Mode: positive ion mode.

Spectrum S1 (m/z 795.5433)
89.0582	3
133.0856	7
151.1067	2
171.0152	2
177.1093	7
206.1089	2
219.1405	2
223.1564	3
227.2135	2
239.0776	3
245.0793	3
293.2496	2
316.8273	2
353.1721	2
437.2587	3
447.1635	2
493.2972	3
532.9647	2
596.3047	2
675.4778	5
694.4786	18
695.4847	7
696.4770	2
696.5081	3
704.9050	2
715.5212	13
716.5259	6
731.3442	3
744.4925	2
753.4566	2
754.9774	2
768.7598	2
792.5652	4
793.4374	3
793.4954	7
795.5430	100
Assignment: Best ion formula, uncertain: C39H80NaO14+. This ion alone may not settle the call. RT 5.8 min.

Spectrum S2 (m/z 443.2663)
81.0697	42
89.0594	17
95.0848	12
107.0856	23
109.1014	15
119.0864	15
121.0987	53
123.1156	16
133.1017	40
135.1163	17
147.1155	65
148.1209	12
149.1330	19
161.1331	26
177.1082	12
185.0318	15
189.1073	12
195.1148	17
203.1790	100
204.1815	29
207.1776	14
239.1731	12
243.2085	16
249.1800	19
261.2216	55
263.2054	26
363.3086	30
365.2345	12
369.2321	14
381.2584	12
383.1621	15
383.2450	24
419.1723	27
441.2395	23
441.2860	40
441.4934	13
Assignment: Best ion formula, uncertain: C23H39O8+. A better scan would help confirm this. RT 5.8 min.

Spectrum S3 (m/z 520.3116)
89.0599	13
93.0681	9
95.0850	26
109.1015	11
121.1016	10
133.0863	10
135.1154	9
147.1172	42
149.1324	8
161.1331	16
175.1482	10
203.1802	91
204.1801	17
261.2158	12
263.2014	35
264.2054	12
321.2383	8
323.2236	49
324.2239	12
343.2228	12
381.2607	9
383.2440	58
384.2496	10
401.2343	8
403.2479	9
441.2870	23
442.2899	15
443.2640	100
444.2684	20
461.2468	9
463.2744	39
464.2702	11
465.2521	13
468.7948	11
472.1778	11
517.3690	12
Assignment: Ion formula C25H46NO10+; adduct and structure open. A better scan would help confirm this. RT 5.8 min.
Peak formulas, by exact mass: m/z 443.2640 C23H39O8+ | m/z 442.2899 C24H42O7+• | m/z 403.2479 C24H35O5+ | m/z 381.2607 C22H37O5+ | m/z 323.2236 C22H29NO+• | m/z 263.2014 C17H27O2+ | m/z 203.1802 C15H23+ | m/z 175.1482 C13H19+ | m/z 161.1331 C12H17+ | m/z 149.1324 C11H17+ | m/z 147.1172 C11H15+ | m/z 121.1016 C9H13+ | m/z 109.1015 C8H13+ | m/z 95.0850 C7H11+ | m/z 89.0599 C4H9O2+

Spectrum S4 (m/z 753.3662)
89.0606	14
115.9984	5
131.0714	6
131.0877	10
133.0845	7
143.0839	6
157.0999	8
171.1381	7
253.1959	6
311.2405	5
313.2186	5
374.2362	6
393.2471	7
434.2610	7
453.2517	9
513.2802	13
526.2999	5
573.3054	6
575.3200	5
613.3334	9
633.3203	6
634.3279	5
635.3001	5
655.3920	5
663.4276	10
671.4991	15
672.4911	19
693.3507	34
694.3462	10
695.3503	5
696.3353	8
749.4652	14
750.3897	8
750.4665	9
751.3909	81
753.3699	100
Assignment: Best ion formula, uncertain: C36H58NaO15+. A better scan would help confirm this. RT 5.8 min.

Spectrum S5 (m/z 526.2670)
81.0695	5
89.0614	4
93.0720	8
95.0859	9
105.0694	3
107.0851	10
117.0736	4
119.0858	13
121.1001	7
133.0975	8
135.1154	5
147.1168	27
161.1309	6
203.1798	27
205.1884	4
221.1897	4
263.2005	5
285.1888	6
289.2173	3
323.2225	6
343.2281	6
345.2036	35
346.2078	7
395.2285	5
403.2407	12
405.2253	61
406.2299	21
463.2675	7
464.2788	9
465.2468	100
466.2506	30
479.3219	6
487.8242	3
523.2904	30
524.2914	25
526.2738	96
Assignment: Small ions: 147.1168 C11H15+, 121.1001 C9H13+, 119.0858 C9H11+, 107.0851 C8H11+, 95.0859 C7H11+. RT 5.8 min.

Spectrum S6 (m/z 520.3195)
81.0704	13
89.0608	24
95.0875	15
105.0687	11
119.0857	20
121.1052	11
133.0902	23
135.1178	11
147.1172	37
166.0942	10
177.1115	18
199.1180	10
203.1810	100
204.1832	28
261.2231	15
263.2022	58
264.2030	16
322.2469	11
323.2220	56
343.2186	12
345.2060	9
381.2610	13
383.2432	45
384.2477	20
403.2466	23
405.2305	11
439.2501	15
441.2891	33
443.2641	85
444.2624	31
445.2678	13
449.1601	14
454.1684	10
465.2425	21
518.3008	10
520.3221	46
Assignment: Small ions: 147.1172 C11H15+, 119.0857 C9H11+, 81.0704 C6H9+. RT 5.8 min.

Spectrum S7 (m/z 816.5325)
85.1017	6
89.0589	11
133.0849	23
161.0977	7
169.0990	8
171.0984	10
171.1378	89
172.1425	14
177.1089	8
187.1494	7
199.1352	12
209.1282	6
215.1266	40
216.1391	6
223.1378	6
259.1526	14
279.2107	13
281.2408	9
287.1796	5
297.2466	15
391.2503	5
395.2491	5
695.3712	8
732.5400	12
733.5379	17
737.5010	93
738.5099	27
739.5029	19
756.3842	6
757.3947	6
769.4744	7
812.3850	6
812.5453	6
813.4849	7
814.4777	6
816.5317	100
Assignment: Ion C39H78NO16+, likely [M+NH4]+ of C39H74O16; structure open. A better scan would help confirm this. RT 5.8 min.
Peak formulas, by exact mass: m/z 816.5317 precursor | m/z 737.5010 C38H73O13+ | m/z 287.1796 C22H23+ | m/z 279.2107 C21H27+ | m/z 259.1526 C13H23O5+ | m/z 216.1391 C14H18NO+ | m/z 215.1266 C11H19O4+ | m/z 199.1352 C14H17N+• | m/z 171.1378 C10H19O2+ | m/z 89.0589 C4H9O2+ | m/z 85.1017 C6H13+

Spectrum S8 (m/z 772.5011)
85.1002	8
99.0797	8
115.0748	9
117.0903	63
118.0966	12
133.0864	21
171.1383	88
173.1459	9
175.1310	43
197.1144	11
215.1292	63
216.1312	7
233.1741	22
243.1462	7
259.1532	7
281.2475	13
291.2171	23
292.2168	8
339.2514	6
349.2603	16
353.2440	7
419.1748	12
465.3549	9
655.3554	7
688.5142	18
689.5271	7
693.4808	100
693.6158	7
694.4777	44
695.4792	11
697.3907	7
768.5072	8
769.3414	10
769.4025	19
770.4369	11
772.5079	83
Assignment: Best ion formula, uncertain: C37H74NO15+. A better scan would help confirm this. RT 5.8 min.
Peak formulas, by exact mass: m/z 772.5079 precursor | m/z 693.4808 C36H69O12+ | m/z 419.1748 C15H31O13+ | m/z 349.2603 C21H35NO3+• | m/z 339.2514 C20H35O4+ | m/z 291.2171 C15H31O5+ | m/z 281.2475 C18H33O2+ | m/z 259.1532 C13H23O5+ | m/z 233.1741 C12H25O4+ | m/z 215.1292 C14H17NO+• | m/z 171.1383 C10H19O2+ | m/z 117.0903 C6H13O2+ | m/z 115.0748 C6H11O2+ | m/z 99.0797 C6H11O+ | m/z 85.1002 C6H13+

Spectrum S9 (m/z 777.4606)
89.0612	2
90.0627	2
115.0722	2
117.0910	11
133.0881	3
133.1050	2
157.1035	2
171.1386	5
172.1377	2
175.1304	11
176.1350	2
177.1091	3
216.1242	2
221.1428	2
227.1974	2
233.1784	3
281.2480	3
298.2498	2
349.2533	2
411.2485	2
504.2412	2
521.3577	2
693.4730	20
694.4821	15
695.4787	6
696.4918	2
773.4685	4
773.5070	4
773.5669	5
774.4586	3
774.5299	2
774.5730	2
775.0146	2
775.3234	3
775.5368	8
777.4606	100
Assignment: Best ion formula, uncertain: C37H70NaO15+. This ion alone may not settle the call. RT 5.8 min.

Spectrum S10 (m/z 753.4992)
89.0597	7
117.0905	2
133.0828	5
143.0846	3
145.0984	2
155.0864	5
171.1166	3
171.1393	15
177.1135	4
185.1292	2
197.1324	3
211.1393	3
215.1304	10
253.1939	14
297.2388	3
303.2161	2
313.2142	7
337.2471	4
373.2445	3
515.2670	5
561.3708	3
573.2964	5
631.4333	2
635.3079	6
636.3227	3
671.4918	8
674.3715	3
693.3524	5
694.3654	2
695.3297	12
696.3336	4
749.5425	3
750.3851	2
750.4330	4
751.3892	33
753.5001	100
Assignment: Best ion formula, uncertain: C36H74NaO14+. This ion alone may not settle the call. RT 5.8 min.

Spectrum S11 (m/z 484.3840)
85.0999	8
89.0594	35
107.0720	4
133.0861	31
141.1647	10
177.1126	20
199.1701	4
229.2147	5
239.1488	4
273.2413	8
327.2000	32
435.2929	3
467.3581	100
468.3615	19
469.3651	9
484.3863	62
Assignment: [M+NH4]+ of C24H50O8; a weak lead is CCCCCCCCCCOCCOCCOCCOCCOCCOCCOCCO or something close to it. Class: Organooxygen compounds. RT 5.9 min.
Peak formulas, by exact mass: m/z 484.3863 precursor | m/z 467.3581 C24H51O8+ | m/z 327.2000 C14H31O8+ | m/z 229.2147 C14H29O2+ | m/z 89.0594 C4H9O2+
Possible structures for C24H50O8 [M+NH4]+ (probability): CCCCCCCCCCOCCOCCOCCOCCOCCOCCOCCO, p=58% | CC(C)CCCCCCCOCCOCCOCCOCCOCCOCCOCCO, p=6% | something else, p=36%

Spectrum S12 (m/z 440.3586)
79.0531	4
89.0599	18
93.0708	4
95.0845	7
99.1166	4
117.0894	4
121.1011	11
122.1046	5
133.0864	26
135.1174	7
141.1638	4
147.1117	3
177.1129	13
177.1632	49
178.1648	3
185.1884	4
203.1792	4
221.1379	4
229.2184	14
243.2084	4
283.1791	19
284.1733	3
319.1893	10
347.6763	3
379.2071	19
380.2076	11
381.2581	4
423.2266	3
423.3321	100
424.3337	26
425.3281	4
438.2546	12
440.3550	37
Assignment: Best ion formula, uncertain: C22H50NO7+. A better scan would help confirm this. RT 5.9 min.
Peak formulas, by exact mass: m/z 440.3550 precursor | m/z 423.3321 C22H47O7+ | m/z 221.1379 C10H21O5+ | m/z 177.1632 C13H21+ | m/z 135.1174 C10H15+ | m/z 121.1011 C9H13+ | m/z 95.0845 C7H11+ | m/z 89.0599 C4H9O2+
Possible structures for C22H46O7 [M+NH4]+ (probability): CCCCCCCCCCOCCOCCOCCOCCOCCOCCO, p=24% | CCCCCCC(CCC)OCCOCCOCCOCCOCCOCCO, p=4% | something else, p=72%

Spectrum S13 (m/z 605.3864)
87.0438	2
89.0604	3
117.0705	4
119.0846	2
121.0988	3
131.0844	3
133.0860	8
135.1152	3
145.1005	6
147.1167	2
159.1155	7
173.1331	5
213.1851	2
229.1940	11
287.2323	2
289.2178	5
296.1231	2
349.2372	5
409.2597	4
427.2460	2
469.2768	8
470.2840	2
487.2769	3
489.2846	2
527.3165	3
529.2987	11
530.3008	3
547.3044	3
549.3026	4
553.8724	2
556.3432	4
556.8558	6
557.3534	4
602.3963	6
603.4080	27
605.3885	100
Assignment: Ion formula C29H58NaO11+; adduct and structure open. This ion alone may not settle the call. RT 5.9 min.

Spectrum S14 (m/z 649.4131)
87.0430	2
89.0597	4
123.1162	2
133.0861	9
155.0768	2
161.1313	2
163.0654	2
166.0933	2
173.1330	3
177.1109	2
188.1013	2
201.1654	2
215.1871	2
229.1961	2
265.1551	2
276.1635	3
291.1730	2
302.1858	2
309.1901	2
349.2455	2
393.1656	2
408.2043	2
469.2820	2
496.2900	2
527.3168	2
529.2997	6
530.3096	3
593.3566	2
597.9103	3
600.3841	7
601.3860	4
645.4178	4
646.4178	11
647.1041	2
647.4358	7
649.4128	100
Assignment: Ion formula C31H62NaO12+; adduct and structure open. This ion alone may not settle the call. RT 5.9 min.

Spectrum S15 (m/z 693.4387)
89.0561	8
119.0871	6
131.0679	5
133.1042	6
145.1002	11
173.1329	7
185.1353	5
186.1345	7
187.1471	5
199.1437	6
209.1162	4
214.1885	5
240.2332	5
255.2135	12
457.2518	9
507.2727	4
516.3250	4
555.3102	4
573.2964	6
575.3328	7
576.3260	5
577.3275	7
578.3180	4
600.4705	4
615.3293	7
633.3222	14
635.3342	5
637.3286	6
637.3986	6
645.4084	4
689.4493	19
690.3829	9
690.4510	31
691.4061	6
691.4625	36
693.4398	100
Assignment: Small ions: 173.1329 C13H17+, 145.1002 C11H13+. RT 5.9 min.

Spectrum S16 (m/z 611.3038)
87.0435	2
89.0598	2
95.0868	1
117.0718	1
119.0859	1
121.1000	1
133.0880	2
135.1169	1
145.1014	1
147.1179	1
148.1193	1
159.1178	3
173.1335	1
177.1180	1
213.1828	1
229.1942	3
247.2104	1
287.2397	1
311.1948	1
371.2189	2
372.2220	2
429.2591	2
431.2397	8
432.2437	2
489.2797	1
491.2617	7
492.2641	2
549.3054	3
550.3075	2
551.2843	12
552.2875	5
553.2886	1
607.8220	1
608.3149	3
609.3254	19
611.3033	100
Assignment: Best ion formula, uncertain: C29H48NaO12+. A better scan would help confirm this. RT 5.9 min.
Peak formulas, by exact mass: m/z 611.3033 precursor | m/z 549.3054 C28H46NaO9+ | m/z 489.2797 C26H42NaO7+ | m/z 431.2397 C23H36NaO6+ | m/z 429.2591 C24H38NaO5+ | m/z 371.2189 C21H32NaO4+ | m/z 229.1942 C17H25+ | m/z 145.1014 C11H13+ | m/z 135.1169 C10H15+ | m/z 121.1000 C9H13+ | m/z 119.0859 C9H11+ | m/z 89.0598 C4H9O2+ | m/z 87.0435 C4H7O2+

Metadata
Organism or sample type: Homo sapiens
MS platform: maXis
Study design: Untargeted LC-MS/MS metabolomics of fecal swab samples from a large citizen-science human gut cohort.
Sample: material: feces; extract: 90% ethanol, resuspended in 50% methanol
Dataset: AmericanGut3K dataset
Tags: Fecal
